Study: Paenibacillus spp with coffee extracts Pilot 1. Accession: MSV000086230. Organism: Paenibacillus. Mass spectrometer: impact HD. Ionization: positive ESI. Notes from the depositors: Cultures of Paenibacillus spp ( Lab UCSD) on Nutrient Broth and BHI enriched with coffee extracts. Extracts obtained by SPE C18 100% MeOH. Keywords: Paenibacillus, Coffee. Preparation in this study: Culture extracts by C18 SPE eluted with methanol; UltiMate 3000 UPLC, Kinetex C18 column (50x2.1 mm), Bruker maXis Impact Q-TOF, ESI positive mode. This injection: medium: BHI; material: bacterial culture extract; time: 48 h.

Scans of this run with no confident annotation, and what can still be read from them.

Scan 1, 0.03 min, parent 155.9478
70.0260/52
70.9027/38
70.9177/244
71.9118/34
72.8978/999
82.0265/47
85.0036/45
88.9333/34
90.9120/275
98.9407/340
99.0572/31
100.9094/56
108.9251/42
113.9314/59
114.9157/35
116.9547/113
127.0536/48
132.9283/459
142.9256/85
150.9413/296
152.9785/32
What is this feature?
Reads as inorganic or metal-containing ion. (p = 0.80)

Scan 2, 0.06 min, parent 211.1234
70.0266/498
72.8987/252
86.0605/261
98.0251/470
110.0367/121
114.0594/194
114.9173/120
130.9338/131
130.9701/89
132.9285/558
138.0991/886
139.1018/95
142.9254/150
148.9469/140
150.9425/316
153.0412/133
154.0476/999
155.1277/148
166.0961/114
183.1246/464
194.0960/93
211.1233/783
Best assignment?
Formula: undetermined. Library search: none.

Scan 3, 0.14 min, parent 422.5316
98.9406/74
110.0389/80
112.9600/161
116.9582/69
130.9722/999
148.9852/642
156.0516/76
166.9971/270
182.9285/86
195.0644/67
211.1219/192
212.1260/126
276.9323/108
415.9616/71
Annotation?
Reads as inorganic or metal-containing ion. (p = 0.80)

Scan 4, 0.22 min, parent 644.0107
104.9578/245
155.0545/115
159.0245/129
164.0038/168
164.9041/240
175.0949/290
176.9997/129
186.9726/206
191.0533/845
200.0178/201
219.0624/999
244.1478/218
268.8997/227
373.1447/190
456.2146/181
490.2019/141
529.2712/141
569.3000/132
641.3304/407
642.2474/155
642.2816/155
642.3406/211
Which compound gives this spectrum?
Reads as inorganic or metal-containing ion. This scan alone may not settle the call. (p = 0.78)

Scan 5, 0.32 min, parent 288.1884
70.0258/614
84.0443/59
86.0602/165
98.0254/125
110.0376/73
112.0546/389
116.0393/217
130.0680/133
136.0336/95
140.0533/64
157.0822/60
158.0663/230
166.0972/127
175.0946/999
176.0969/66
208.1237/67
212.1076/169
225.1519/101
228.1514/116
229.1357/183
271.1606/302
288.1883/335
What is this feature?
Precursor loses NH3 to 271.1606. Low-mass fragments fit 86.0602 C4H8NO+, 84.0443 C4H6NO+. Formula: undetermined. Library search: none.

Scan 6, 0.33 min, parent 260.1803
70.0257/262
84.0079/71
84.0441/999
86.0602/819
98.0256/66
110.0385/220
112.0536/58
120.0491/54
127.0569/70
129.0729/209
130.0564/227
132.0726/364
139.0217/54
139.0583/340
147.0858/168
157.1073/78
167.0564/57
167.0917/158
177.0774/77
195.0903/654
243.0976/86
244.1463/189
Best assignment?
Low-mass fragments fit 86.0602 C4H8NO+, 84.0441 C4H6NO+. Commonly read as 84.0441 (glutamate or glutamine fragment), though other structures fit. Formula: undetermined. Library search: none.

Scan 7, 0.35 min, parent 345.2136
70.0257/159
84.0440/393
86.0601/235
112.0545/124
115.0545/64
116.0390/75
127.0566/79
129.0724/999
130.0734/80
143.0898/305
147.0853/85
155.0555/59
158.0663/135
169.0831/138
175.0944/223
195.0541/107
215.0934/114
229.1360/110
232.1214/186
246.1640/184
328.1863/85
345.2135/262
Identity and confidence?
Low-mass fragments fit 115.0545 C9H7+, 86.0601 C4H8NO+, 84.0440 C4H6NO+. Commonly read as 84.0440 (glutamate or glutamine fragment), though other structures fit. Formula: undetermined. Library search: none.

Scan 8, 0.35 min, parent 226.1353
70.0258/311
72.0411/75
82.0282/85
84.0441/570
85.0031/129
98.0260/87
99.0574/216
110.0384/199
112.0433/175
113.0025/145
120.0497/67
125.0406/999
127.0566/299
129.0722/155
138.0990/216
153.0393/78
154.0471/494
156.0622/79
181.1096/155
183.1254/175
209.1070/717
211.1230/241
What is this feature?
Ion formula probably C14H16N3+. This scan alone may not settle the call. Much of the strong signal is not assigned to this ion.

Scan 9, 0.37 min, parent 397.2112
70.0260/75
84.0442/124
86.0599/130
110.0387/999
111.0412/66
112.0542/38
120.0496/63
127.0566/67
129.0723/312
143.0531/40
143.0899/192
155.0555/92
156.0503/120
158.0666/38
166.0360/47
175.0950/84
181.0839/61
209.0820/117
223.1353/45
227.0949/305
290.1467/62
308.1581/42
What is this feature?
Low-mass fragments fit 86.0599 C4H8NO+, 84.0442 C4H6NO+. Formula: undetermined. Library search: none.

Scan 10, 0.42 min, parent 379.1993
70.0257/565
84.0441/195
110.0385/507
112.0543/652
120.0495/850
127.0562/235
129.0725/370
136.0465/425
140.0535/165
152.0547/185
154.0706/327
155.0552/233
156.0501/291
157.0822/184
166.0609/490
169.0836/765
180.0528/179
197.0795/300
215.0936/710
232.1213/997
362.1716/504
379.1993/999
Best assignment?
Precursor loses NH3 to 362.1716. Low-mass fragments fit 84.0441 C4H6NO+. Commonly read as 84.0441 (glutamate or glutamine fragment), though other structures fit. Formula: undetermined. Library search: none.

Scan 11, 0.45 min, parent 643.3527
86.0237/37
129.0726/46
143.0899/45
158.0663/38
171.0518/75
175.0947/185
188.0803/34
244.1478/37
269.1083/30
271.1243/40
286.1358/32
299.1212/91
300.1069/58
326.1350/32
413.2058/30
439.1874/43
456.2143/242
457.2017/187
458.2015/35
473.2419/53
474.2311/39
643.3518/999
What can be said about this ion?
Low-mass fragments fit 86.0237 C3H4NO2+. Formula: undetermined. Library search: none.

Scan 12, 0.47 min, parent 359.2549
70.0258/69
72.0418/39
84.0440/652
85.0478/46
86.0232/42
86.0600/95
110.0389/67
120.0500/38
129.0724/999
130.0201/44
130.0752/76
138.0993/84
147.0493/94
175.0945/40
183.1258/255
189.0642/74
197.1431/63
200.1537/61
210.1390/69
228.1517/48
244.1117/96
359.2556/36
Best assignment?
Low-mass fragments fit 86.0600 C4H8NO+, 84.0440 C4H6NO+. Commonly read as 84.0440 (glutamate or glutamine fragment), though other structures fit. Formula: undetermined. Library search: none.

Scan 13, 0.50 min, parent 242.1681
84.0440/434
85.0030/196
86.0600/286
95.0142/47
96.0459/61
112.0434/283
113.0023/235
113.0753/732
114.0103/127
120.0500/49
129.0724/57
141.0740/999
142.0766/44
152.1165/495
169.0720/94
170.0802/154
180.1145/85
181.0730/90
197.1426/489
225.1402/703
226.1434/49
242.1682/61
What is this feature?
Precursor loses NH3 to 225.1402. Formula: undetermined. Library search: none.

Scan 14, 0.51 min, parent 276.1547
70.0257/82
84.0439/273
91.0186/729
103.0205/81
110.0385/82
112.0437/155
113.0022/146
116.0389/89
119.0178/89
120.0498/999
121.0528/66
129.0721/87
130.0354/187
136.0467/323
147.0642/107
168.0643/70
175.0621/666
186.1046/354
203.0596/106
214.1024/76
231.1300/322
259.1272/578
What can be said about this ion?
Precursor loses NH3 to 259.1272. Low-mass fragments fit 84.0439 C4H6NO+. Commonly read as 84.0439 (glutamate or glutamine fragment), though other structures fit. Formula: undetermined. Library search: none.

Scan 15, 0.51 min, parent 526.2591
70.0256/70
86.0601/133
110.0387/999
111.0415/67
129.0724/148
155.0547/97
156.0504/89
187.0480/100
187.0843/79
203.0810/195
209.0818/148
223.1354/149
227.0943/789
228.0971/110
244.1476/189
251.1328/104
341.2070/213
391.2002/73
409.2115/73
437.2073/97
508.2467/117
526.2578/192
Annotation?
Precursor loses H2O to 508.2467. Low-mass fragments fit 86.0601 C4H8NO+. Tentative formulas, best first: C25H40N3O7S+ (score 0.21, explains 88%). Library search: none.

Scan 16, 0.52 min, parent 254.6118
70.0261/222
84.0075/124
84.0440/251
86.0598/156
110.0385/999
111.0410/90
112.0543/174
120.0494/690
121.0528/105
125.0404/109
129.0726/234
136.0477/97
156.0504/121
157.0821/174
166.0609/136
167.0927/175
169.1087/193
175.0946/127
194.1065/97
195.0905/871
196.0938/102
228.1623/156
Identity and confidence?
Formula: undetermined. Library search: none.

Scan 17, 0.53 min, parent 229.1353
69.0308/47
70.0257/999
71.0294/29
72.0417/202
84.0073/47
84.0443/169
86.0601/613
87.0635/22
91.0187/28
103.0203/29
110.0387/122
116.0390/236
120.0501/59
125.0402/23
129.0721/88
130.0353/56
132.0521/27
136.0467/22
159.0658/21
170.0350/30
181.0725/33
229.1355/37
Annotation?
Low-mass fragments fit 86.0601 C4H8NO+, 84.0443 C4H6NO+. Commonly read as 84.0443 (glutamate or glutamine fragment), though other structures fit. Formula: undetermined. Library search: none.

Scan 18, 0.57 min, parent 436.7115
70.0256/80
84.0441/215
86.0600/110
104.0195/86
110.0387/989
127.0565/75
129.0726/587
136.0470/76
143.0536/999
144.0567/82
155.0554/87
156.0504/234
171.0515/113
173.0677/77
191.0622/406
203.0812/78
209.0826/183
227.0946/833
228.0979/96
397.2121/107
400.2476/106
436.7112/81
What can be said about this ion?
Low-mass fragments fit 86.0600 C4H8NO+, 84.0441 C4H6NO+. Commonly read as 84.0441 (glutamate or glutamine fragment), though other structures fit. Formula: undetermined. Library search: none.

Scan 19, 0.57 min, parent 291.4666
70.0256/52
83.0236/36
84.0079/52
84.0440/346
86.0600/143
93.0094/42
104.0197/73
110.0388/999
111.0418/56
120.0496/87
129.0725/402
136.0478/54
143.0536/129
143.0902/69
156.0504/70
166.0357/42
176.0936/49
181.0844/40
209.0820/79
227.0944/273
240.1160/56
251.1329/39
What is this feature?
Low-mass fragments fit 86.0600 C4H8NO+, 84.0440 C4H6NO+, 84.0079 C3H2NO2+. Commonly read as 84.0440 (glutamate or glutamine fragment), though other structures fit. Formula: undetermined. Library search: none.

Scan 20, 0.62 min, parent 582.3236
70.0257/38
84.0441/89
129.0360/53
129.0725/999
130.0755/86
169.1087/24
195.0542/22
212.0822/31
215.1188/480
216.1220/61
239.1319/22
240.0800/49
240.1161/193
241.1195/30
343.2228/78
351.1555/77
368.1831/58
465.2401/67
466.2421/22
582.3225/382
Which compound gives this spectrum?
Low-mass fragments fit 84.0441 C4H6NO+. Tentative formulas, best first: C29H48N3O7S+ (score 0.13, explains 86%). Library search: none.

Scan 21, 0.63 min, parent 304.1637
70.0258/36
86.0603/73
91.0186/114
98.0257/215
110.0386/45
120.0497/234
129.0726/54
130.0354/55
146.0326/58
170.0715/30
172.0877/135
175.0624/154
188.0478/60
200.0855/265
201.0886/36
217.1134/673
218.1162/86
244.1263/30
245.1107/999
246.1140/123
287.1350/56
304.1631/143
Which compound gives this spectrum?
Reads as magnesium adduct ion (MgC14H29O3Cl+). This scan alone may not settle the call. (p = 0.84)

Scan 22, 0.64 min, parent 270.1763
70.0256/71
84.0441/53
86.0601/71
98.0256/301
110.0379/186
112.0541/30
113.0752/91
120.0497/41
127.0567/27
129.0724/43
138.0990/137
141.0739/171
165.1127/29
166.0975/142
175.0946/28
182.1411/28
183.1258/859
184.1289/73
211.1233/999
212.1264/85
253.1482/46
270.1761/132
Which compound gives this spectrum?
Formula: undetermined. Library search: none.
